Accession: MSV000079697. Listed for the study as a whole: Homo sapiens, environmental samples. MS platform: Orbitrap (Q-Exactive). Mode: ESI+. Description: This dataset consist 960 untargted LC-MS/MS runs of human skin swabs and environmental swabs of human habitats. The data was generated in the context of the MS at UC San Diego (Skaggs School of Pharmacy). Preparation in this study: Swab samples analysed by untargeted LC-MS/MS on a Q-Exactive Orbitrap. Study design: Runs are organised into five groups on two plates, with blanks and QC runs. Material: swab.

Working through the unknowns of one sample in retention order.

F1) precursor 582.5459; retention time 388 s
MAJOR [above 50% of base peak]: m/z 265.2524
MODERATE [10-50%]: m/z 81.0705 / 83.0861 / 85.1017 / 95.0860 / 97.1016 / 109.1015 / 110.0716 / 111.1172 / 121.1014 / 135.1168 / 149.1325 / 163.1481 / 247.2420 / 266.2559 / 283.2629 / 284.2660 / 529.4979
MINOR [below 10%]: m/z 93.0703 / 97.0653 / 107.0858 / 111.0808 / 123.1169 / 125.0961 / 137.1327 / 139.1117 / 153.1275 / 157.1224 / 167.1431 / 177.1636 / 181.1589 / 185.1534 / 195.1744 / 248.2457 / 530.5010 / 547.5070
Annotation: [M+NH4]+ of C36H68O4; a weak lead is 7-[(Z)-icos-11-enoyl]oxyhexadecanoic acid, CCCCCCCCC=CCCCCCCCCCC(=O)OC(CCCCCCCCC)CCCCCC(=O)O or something close to it. Likely class: Fatty Acyls. Estimated probability 0.51.
Peak formulas, by exact mass: 81.0705 C6H9+; 83.0861 C6H11+; 85.1017 C6H13+; 93.0703 C7H9+; 95.0860 C7H11+; 97.0653 C6H9O+; 97.1016 C7H13+; 107.0858 C8H11+; 109.1015 C8H13+; 111.0808 C7H11O+; 111.1172 C8H15+; 121.1014 C9H13+; 123.1169 C9H15+; 135.1168 C10H15+; 137.1327 C10H17+; 139.1117 C9H15O+; 149.1325 C11H17+; 153.1275 C10H17O+; 157.1224 C9H17O2+; 163.1481 C12H19+; 167.1431 C11H19O+; 177.1636 C13H21+; 181.1589 C12H21O+; 185.1534 C11H21O2+; 195.1744 C13H23O+; 247.2420 C18H31+; 265.2524 C18H33O+; 283.2629 C18H35O2+; 529.4979 C36H65O2+; 547.5070 C36H67O3+

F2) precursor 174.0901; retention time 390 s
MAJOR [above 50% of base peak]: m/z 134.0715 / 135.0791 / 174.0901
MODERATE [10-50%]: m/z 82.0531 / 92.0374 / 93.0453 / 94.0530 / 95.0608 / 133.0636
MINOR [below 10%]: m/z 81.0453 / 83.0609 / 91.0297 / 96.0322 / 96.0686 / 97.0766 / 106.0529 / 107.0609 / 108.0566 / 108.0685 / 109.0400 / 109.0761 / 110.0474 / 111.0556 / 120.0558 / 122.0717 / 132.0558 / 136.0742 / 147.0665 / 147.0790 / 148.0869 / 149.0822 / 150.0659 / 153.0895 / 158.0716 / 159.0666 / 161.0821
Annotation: Low-mass fragments fit 161.0821 C8H9N4+, 134.0715 C7H8N3+, 132.0558 C7H6N3+, 107.0609 C6H7N2+.

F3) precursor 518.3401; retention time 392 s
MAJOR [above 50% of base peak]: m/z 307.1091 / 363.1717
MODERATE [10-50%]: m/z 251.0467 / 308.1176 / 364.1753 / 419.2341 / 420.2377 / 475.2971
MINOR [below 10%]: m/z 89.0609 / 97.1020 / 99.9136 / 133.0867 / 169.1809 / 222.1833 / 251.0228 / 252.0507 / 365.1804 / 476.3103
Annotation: Best ion formula, uncertain: C30H49NO4P+. Estimated probability 0.70.
Peak formulas, by exact mass: 251.0467 C12H12O4P+; 307.1091 C16H20O4P+; 308.1176 C16H21O4P+•; 363.1717 C20H28O4P+; 419.2341 C24H36O4P+; 475.2971 C28H44O4P+

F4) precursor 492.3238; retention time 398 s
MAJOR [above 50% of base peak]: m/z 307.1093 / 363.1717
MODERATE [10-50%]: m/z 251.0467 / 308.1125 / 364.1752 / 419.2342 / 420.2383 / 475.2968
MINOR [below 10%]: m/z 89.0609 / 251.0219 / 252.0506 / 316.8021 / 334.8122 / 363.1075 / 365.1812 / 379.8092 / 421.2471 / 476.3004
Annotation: Tentatively bis(2,4-ditert-butylphenyl) hydrogen phosphate, CC(C)(C)c1ccc(OP(=O)(O)Oc2ccc(C(C)(C)C)cc2C(C)(C)C)c(C(C)(C)C)c1 (C28H43O4P, [M+NH4]+). Likely class: Organic phosphoric acids and derivatives. Estimated probability 0.64.
Candidates for C28H43O4P [M+NH4]+, with the chance of each: bis(2,4-ditert-butylphenyl) hydrogen phosphate, CC(C)(C)c1ccc(OP(=O)(O)Oc2ccc(C(C)(C)C)cc2C(C)(C)C)c(C(C)(C)C)c1, p=64%; bis(2,6-ditert-butylphenyl) hydrogen phosphate, CC(C)(C)c1cccc(C(C)(C)C)c1OP(=O)(O)Oc1c(C(C)(C)C)cccc1C(C)(C)C, p=4%; bis(3,5-ditert-butylphenyl) hydrogen phosphate, CC(C)(C)c1cc(OP(=O)(O)Oc2cc(C(C)(C)C)cc(C(C)(C)C)c2)cc(C(C)(C)C)c1, p=3%; not listed, p=29%
Peak formulas, by exact mass: 251.0467 C12H12O4P+; 307.1093 C16H20O4P+; 363.1717 C20H28O4P+; 419.2342 C24H36O4P+; 475.2968 C28H44O4P+

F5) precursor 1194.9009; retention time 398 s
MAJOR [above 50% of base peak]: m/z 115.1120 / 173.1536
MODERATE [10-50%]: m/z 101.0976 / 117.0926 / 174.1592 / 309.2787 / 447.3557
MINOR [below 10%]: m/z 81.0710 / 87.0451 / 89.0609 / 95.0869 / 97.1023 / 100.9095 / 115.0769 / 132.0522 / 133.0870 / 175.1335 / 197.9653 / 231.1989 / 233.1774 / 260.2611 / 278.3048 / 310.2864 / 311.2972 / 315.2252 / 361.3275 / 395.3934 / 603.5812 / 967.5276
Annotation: Low-mass fragments fit 173.1536 C10H21O2+, 115.1120 C7H15O+.

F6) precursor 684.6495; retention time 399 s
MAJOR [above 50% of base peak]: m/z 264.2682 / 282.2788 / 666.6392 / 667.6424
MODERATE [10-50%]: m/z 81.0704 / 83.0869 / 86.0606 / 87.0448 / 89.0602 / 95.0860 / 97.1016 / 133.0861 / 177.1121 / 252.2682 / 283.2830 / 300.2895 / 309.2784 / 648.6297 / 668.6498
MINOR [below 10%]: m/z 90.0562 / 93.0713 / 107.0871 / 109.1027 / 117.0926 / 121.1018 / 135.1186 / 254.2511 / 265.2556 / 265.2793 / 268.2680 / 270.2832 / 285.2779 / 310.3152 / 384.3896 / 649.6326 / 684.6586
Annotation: C42H86NO5+; most likely C42H85NO5 as [M+H]+. No structure assigned. Likely class: Sphingolipids. Estimated probability 0.91.
Peak formulas, by exact mass: 81.0704 C6H9+; 86.0606 C4H8NO+; 87.0448 C4H7O2+; 95.0860 C7H11+; 97.1016 C7H13+; 121.1018 C9H13+; 252.2682 C17H34N+; 264.2682 C18H34N+; 282.2788 C18H36NO+; 285.2779 C18H37O2+; 300.2895 C18H38NO2+; 309.2784 C20H37O2+; 648.6297 C42H82NO3+; 666.6392 C42H84NO4+; 684.6586 precursor

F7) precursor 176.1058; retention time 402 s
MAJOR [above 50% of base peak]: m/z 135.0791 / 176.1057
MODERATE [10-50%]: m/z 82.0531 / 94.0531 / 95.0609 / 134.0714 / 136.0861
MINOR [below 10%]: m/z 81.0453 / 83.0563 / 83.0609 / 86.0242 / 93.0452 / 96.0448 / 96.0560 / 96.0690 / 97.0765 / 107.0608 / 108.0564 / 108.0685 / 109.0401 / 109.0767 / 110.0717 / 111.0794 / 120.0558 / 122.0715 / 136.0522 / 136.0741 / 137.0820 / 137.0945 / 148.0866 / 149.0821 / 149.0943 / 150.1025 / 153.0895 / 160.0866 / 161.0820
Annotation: Low-mass fragments fit 137.0820 C6H9N4+, 134.0714 C7H8N3+, 122.0715 C6H8N3+, 120.0558 C6H6N3+.

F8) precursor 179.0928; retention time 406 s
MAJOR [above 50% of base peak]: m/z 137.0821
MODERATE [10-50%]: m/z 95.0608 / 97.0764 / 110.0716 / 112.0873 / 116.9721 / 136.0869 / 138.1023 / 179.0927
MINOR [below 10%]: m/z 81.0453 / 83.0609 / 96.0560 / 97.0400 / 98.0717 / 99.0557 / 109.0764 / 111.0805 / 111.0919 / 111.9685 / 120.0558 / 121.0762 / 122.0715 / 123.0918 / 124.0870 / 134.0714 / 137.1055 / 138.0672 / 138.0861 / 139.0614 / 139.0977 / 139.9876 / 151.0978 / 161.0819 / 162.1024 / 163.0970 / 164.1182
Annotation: C8H11N4O+; most likely C8H10N4O as [M+H]+. No structure assigned. Estimated probability 0.84.
Peak formulas, by exact mass: 81.0453 C4H5N2+; 83.0609 C4H7N2+; 95.0608 C5H7N2+; 96.0560 C4H6N3+; 97.0764 C5H9N2+; 110.0716 C5H8N3+; 111.0919 C6H11N2+; 112.0873 C5H10N3+; 120.0558 C6H6N3+; 121.0762 C7H9N2+; 122.0715 C6H8N3+; 124.0870 C6H10N3+; 136.0869 C7H10N3+; 137.0821 C6H9N4+; 138.0672 C6H8N3O+; 139.0614 C5H7N4O+; 161.0819 C8H9N4+; 179.0927 precursor

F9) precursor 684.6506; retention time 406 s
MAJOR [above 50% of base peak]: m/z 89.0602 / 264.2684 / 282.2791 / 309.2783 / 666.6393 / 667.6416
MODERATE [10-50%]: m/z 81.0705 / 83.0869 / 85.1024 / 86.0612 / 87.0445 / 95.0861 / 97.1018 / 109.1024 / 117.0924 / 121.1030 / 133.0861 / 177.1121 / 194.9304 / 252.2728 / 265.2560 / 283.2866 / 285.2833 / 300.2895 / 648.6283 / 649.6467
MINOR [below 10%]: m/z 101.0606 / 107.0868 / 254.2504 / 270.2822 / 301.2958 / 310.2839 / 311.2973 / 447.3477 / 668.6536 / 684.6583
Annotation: Likely the lipid Cer 42:0;O4 (C42H85NO5, [M+H]+). Estimated probability 0.82.
Peak formulas, by exact mass: 81.0705 C6H9+; 87.0445 C4H7O2+; 95.0861 C7H11+; 97.1018 C7H13+; 101.0606 C5H9O2+; 264.2684 C18H34N+; 282.2791 C18H36NO+; 300.2895 C18H38NO2+; 309.2783 C20H37O2+; 648.6283 C42H82NO3+; 666.6393 C42H84NO4+; 684.6583 precursor

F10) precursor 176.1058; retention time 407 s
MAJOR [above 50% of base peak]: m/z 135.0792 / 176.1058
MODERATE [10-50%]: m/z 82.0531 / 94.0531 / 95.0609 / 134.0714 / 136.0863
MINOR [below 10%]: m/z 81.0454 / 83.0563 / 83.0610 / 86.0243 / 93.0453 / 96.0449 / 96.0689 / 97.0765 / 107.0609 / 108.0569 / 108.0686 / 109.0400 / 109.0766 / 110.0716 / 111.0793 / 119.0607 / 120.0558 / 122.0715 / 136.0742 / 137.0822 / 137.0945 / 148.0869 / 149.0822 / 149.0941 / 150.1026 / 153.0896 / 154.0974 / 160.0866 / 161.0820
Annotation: Low-mass fragments fit 137.0822 C6H9N4+, 136.0863 C7H10N3+, 134.0714 C7H8N3+, 122.0715 C6H8N3+, 120.0558 C6H6N3+.

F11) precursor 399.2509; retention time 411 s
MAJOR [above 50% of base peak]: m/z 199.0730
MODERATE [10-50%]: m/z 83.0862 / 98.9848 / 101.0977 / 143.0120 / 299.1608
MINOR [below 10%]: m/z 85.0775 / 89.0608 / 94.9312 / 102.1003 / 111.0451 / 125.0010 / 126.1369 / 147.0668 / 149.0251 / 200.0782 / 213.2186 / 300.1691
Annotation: [M+H]+ of C18H39O7P, probably Tri(butoxyethyl)phosphate, CCCCOCCOP(=O)(OCCOCCCC)OCCOCCCC. Likely class: Organic phosphoric acids and derivatives. A better scan would help confirm this. Estimated probability 0.85.
Candidates for C18H39O7P [M+H]+, with the chance of each: Tri(butoxyethyl)phosphate, CCCCOCCOP(=O)(OCCOCCCC)OCCOCCCC, p=85%; not listed, p=15%
Peak formulas, by exact mass: 83.0862 C6H11+; 98.9848 H4O4P+; 111.0451 C6H7O2+; 199.0730 C6H16O5P+; 299.1608 C12H28O6P+

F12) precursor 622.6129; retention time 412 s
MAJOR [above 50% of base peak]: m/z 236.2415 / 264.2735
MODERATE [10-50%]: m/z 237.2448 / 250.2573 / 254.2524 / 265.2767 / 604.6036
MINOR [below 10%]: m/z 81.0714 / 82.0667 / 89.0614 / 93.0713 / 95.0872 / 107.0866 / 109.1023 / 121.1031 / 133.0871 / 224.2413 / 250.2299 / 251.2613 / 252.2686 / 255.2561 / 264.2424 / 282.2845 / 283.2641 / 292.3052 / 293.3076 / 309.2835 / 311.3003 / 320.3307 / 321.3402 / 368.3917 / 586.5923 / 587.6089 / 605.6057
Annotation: The ion is C40H80NO3+. A better scan would help confirm this. Some main peaks are unassigned, so the spectrum may be mixed.

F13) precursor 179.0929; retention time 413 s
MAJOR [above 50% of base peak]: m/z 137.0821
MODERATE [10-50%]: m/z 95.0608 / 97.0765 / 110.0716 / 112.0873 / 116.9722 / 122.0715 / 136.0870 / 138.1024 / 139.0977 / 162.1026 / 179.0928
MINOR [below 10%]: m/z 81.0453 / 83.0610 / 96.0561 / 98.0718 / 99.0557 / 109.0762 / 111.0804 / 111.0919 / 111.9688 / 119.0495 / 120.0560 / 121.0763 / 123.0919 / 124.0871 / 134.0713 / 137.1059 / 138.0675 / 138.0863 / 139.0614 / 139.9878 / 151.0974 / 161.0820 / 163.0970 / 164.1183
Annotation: C8H11N4O+; most likely C8H10N4O as [M+H]+. No structure assigned. Estimated probability 0.83.
Peak formulas, by exact mass: 81.0453 C4H5N2+; 83.0610 C4H7N2+; 95.0608 C5H7N2+; 96.0561 C4H6N3+; 97.0765 C5H9N2+; 109.0762 C6H9N2+; 110.0716 C5H8N3+; 111.0919 C6H11N2+; 112.0873 C5H10N3+; 120.0560 C6H6N3+; 121.0763 C7H9N2+; 122.0715 C6H8N3+; 124.0871 C6H10N3+; 136.0870 C7H10N3+; 137.0821 C6H9N4+; 139.0614 C5H7N4O+; 161.0820 C8H9N4+; 179.0928 precursor

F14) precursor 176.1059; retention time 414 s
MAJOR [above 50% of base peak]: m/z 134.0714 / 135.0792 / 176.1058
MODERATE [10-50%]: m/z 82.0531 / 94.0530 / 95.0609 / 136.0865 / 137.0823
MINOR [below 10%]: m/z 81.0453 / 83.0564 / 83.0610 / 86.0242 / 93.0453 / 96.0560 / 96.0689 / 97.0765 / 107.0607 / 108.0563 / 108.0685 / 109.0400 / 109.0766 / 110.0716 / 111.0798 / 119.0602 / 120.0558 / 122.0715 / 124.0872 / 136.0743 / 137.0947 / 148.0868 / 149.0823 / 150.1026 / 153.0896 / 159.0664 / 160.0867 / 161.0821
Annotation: Low-mass fragments fit 161.0821 C8H9N4+, 149.0823 C7H9N4+, 137.0823 C6H9N4+, 136.0865 C7H10N3+, 134.0714 C7H8N3+, 122.0715 C6H8N3+, 120.0558 C6H6N3+, 110.0716 C5H8N3+, 109.0766 C6H9N2+.

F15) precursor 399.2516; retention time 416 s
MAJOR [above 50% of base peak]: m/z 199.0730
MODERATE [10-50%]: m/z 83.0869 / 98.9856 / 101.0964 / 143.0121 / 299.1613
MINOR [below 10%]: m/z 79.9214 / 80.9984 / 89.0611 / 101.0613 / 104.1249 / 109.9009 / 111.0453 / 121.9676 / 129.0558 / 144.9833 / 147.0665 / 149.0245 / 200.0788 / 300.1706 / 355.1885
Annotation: [M+H]+ of C18H39O7P, probably Tri(butoxyethyl)phosphate, CCCCOCCOP(=O)(OCCOCCCC)OCCOCCCC. Likely class: Organic phosphoric acids and derivatives. Estimated probability 0.88.
Candidates for C18H39O7P [M+H]+, with the chance of each: Tri(butoxyethyl)phosphate, CCCCOCCOP(=O)(OCCOCCCC)OCCOCCCC, p=88%; not listed, p=12%
Peak formulas, by exact mass: 101.0964 C6H13O+; 199.0730 C6H16O5P+; 299.1613 C12H28O6P+
